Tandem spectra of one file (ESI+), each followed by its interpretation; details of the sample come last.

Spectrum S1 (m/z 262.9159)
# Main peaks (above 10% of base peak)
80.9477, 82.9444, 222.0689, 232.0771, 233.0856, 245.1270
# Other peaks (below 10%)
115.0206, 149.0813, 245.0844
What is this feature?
Reads as inorganic or metal-containing ion. (p = 0.80). Eluted at 0.7 min.

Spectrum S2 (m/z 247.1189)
# Main peaks (above 10% of base peak)
202.0974 [C11H12N3O+ (CH3NO lost)], 219.1240 [C11H15N4O+ (CO lost)], 247.1196 [C12H15N4O2+ precursor]
# Other peaks (below 10%)
122.0711 [C6H8N3+ (C6H7NO2 lost)], 123.0790, 161.0707 [C9H9N2O+ (C3H6N2O lost)], 174.1025 [C10H12N3+ (C2H3NO2 lost)], 215.0888, 229.1360
Identity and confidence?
Ion C12H15N4O2+, likely [M+H]+ of C12H14N4O2; structure open. (p = 0.75). Eluted at 2.0 min.

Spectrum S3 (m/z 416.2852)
# Main peaks (above 10% of base peak)
89.0595 [C4H9O2+], 133.0857 [C6H13O3+], 177.1119 [C8H17O4+]
# Other peaks (below 10%)
87.0434 [C4H7O2+], 90.0624, 103.0382 [C4H7O3+], 107.0694 [C4H11O3+], 113.8385, 122.0709, 134.0884, 254.1131, 281.1057, 282.1082, 398.1282
What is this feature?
Ion C18H42NO9+, likely [M+NH4]+ of C18H38O9; structure open. Class: Organooxygen compounds. (p = 0.95). Eluted at 2.1 min.
Chance of each structure for C18H38O9 [M+NH4]+: 3,6,9,12,15,18,21,24-octaoxahexacosan-1-ol, CCOCCOCCOCCOCCOCCOCCOCCOCCO: 0.22; OCCOCCOCCOCCCCOCCOCCOCCOCCO: 0.11; none of these: 0.67

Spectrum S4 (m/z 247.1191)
# Main peaks (above 10% of base peak)
202.0975 [C11H12N3O+ (CH3NO lost)], 219.1243 [C11H15N4O+ (CO lost)], 247.1199 [C12H15N4O2+ precursor]
# Other peaks (below 10%)
122.0713 [C6H8N3+ (C6H7NO2 lost)], 160.0867 [C9H10N3+ (C3H5NO2 lost)], 161.0712 [C9H9N2O+ (C3H6N2O lost)], 174.1026 [C10H12N3+ (C2H3NO2 lost)], 187.0749, 215.0888, 229.0971
Best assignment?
Ion C12H15N4O2+, likely [M+H]+ of C12H14N4O2; structure open. (p = 0.75). Eluted at 1.5 min.

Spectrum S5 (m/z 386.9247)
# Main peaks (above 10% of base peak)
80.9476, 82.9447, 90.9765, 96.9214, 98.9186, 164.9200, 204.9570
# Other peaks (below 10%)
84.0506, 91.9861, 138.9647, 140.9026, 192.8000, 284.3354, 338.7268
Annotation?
Reads as inorganic or metal-containing ion. (p = 0.80). Eluted at 0.7 min.

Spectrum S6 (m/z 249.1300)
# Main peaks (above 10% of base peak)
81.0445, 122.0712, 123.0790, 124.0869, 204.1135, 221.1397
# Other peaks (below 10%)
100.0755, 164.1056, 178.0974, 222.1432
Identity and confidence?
No annotation. Eluted at 1.1 min.

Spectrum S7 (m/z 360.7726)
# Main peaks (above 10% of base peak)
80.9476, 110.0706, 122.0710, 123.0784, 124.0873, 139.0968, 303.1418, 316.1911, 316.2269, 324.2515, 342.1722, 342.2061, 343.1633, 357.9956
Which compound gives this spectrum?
Reads as inorganic or metal-containing ion. A better scan would help confirm this. (p = 0.78). Eluted at 0.8 min.

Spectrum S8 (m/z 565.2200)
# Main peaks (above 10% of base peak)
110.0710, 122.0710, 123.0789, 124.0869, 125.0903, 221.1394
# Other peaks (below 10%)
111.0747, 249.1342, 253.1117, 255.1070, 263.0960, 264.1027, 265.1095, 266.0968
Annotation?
Fragments with one fitting formula: 124.0869 C6H10N3+, 122.0710 C6H8N3+, 110.0710 C5H8N3+. Possible markers: 110.0710 (histidine immonium). Eluted at 1.1 min.

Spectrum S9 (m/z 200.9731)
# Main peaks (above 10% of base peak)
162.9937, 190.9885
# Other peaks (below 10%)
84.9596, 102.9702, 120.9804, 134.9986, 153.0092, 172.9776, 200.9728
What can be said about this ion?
Likely calcium adduct ion: CaC8H3NO3+. (p = 0.93). Eluted at 0.7 min.

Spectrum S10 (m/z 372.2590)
# Main peaks (above 10% of base peak)
89.0595 [C4H9O2+], 90.0623, 122.0705, 133.0858 [C6H13O3+], 177.1109, 282.1089
# Other peaks (below 10%)
80.0686, 103.0384 [C4H7O3+], 134.0889, 254.1140, 281.1044, 336.1041, 354.1158, 364.3921
What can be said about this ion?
Tentatively CCOCCOCCOCCOCCOCCOCCOCCO (C16H34O8, [M+NH4]+). Class: Organooxygen compounds. (p = 0.50). Eluted at 1.9 min.
Chance of each structure for C16H34O8 [M+NH4]+: CCOCCOCCOCCOCCOCCOCCOCCO: 0.50; OCCOCCOCCOCCCCOCCOCCOCCO: 0.05; none of these: 0.45

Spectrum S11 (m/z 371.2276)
# Main peaks (above 10% of base peak)
89.0595 [C4H9O2+ from *CCOCCO], 91.0571, 122.0710, 123.0793 [C8H11O+], 133.0856 [C6H13O3+ from *CCOCCOCCO], 253.1120, 281.1057, 314.0854, 329.1904
# Other peaks (below 10%)
96.9296, 107.0702 [C4H11O3+ from *OCCOCCO], 110.0708, 171.0804 [C12H11O+], 233.1146
What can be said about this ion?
Likely Octaethylene glycol, OCCOCCOCCOCCOCCOCCOCCOCCO (C16H34O9, [M+H]+). (p = 0.85). Eluted at 1.0 min.
Chance of each structure for C16H34O9 [M+H]+: Octaethylene glycol, OCCOCCOCCOCCOCCOCCOCCOCCO: 0.85; none of these: 0.15

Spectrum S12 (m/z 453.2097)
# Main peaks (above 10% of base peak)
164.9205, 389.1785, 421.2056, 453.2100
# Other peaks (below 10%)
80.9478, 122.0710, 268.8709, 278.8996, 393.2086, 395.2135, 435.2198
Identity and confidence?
Tentative composition C18H38KO10+. This ion alone may not settle the call. Eluted at 0.9 min.

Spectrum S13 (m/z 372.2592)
# Main peaks (above 10% of base peak)
89.0594 [C4H9O2+], 122.0708, 124.0863, 133.0857 [C6H13O3+], 254.1141, 281.1060, 282.1094
# Other peaks (below 10%)
90.0625, 107.0699 [C4H11O3+], 123.0784, 134.0890, 177.1115 [C8H17O4+ (C8H21NO4 lost)], 253.1111, 315.0877
What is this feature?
Tentatively CCOCCOCCOCCOCCOCCOCCOCCO (C16H34O8, [M+NH4]+). Class: Organooxygen compounds. (p = 0.51). Eluted at 2.3 min.
Chance of each structure for C16H34O8 [M+NH4]+: CCOCCOCCOCCOCCOCCOCCOCCO: 0.51; OCCOCCOCCOCCCCOCCOCCOCCO: 0.05; none of these: 0.44

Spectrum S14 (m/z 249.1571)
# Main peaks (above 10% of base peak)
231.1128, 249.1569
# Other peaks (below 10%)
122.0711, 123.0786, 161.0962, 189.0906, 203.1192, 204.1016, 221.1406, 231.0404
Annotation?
The ion is C12H22N2NaO2+. This ion alone may not settle the call. Eluted at 2.3 min.

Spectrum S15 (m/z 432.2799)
# Main peaks (above 10% of base peak)
89.0594 [C4H9O2+ from *CCOCCO], 133.0857 [C6H13O3+ from *CCOCCOCCO], 177.1124 [C8H17O4+ from *CCOCCOCCOCCO]
# Other peaks (below 10%)
87.0441 [C4H7O2+], 107.0700 [C4H11O3+ from *OCCOCCO]
Annotation?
Likely Nonaethylene glycol, OCCOCCOCCOCCOCCOCCOCCOCCOCCO (C18H38O10, [M+NH4]+). Class: Organooxygen compounds. (p = 0.85). Eluted at 2.0 min.
Chance of each structure for C18H38O10 [M+NH4]+: Nonaethylene glycol, OCCOCCOCCOCCOCCOCCOCCOCCOCCO: 0.85; none of these: 0.15

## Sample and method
Source given for the study: environmental samples
Instrument: Q Exactive
Preparation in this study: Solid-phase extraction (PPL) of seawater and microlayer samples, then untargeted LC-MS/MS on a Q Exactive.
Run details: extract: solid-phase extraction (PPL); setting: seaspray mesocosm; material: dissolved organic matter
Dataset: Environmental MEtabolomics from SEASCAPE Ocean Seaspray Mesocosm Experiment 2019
